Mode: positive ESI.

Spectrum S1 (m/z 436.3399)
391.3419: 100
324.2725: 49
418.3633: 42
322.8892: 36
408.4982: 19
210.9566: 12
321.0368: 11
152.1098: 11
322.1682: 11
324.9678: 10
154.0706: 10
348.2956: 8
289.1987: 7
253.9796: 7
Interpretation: Best ion formula, uncertain: C26H46NO4+. Some main peaks are unassigned, so the spectrum may be mixed. Retention 45.8 min.

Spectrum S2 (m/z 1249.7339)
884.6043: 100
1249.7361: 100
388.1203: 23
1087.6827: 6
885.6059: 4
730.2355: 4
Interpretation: [M+Na]+ of C60H110N2O23; a weak lead is CCCCCCCCCCCCCC=CC(O)C(COC1OC(CO)C(OC2OC(CO)C(OC3OC(CO)C(O)C(O)C3NC(C)=O)C(OC3OC(CO)C(O)C(O)C3O)C2O)C(O)C1O)NC(=O)CCCCCCCCCCCCCCC or something close to it. Likely class: Sphingolipids. Retention 46.0 min.
Peak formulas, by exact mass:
  388.1203 = C14H23NNaO10+
  1087.6827 = C54H100N2NaO18+
  1249.7361 = C60H110N2NaO23+ (precursor)

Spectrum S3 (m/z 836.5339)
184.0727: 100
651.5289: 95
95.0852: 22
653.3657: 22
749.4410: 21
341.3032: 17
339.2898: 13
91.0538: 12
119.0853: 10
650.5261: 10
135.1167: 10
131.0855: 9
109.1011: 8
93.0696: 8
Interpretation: Low-mass fragments fit 135.1167 C10H15+, 131.0855 C10H11+, 119.0853 C9H11+, 109.1011 C8H13+, 95.0852 C7H11+, 93.0696 C7H9+, 91.0538 C7H7+. Retention 46.2 min.

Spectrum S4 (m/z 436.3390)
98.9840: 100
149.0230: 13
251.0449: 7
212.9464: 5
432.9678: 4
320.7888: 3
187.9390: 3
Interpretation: Best ion formula, uncertain: C26H46NO4+. Some main peaks are unassigned, so the spectrum may be mixed. Retention 46.8 min.

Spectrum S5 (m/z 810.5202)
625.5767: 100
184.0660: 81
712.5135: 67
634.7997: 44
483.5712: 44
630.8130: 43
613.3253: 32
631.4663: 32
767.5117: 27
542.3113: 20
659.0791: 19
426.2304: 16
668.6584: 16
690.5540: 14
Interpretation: The ion is C44H77NO10P+. A better scan would help confirm this. Retention 46.8 min.

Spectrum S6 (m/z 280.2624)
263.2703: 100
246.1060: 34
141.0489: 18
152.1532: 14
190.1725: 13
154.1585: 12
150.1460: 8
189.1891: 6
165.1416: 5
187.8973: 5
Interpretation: The ion is C18H34NO+. A better scan would help confirm this. Some main peaks are unassigned, so the spectrum may be mixed. Retention 47.6 min.

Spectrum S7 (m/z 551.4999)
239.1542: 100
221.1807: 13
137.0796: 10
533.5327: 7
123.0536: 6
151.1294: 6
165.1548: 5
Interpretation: The ion is C35H67O4+. A better scan would help confirm this. Retention 47.6 min.

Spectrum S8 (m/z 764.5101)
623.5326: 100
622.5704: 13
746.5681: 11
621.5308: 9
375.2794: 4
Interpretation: Best ion formula, uncertain: C43H73NO8P+. What was isolated is the M+2 isotope of that ion. Retention 47.7 min.

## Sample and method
Source: Mus musculus
Acquired on: LTQ Orbitrap Velos
Extract: MPLEx chloroform/methanol, lipid phase
Strain: C57BL/6J
Time: 6 days
Treatment: wild-type West Nile virus
Material: brain cortex
Method: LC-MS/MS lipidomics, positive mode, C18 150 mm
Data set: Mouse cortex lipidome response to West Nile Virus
